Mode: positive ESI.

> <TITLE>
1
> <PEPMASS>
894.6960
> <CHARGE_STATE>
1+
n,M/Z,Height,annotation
1,184.0734,1.00,C5H15NO4P+
2,894.6915,0.04,precursor
$$$$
Likely the lipid PC 44:4 (C52H96NO8P, [M+H]+). Estimated probability 0.83.

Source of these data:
Organism or sample type: Homo sapiens
Instrument: Thermo Q Exactive Orbitrap
Study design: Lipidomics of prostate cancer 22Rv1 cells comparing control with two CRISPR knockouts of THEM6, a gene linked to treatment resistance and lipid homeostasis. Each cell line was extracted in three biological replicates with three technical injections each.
Strain: 22Rv1
Material: prostate cancer cells
Extract: butanol-methanol 1:1
Genotype: THEM6 knockout 1 (CRISPR)
Sample: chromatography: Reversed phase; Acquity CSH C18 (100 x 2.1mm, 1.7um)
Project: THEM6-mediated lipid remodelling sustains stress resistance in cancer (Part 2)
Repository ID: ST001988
